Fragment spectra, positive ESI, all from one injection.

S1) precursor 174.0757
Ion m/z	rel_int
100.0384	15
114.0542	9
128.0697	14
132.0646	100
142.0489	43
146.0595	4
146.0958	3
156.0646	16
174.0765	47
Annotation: Ion C7H12NO4+, likely [M+H]+ of C7H11NO4; structure open. Estimated probability 0.87. Observed at 86 s.
Fragment ions: 174.0765 = C7H12NO4+ precursor | 156.0646 = C7H10NO3+ (H2O lost) | 142.0489 = C6H8NO3+ (CH4O lost) | 132.0646 = C5H10NO3+ (C2H2O lost) | 128.0697 = C6H10NO2+ (CH2O2 lost) | 114.0542 = C5H8NO2+ (C2H4O2 lost) | 100.0384 = C4H6NO2+ (C3H6O2 lost)

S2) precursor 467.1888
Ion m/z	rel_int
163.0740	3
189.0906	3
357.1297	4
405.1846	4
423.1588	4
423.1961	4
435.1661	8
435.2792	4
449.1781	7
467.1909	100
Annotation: No formula scored well. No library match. Observed at 373 s.

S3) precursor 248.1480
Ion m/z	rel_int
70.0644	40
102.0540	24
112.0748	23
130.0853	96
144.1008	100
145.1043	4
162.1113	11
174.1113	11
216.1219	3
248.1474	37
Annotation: Ion C11H22NO5+, likely [M+H]+ of C11H21NO5; structure open. Estimated probability 0.80. Observed at 383 s.
Fragment ions: 248.1474 = C11H22NO5+ precursor | 174.1113 = C8H16NO3+ (C3H6O2 lost) | 162.1113 = C7H16NO3+ (C4H6O2 lost) | 144.1008 = C7H14NO2+ | 130.0853 = C6H12NO2+ | 112.0748 = C6H10NO+ | 102.0540 = C4H8NO2+ | 70.0644 = C4H8N+

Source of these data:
Source given for the study: environmental samples
Mass spectrometer: LTQ Orbitrap Elite
Material: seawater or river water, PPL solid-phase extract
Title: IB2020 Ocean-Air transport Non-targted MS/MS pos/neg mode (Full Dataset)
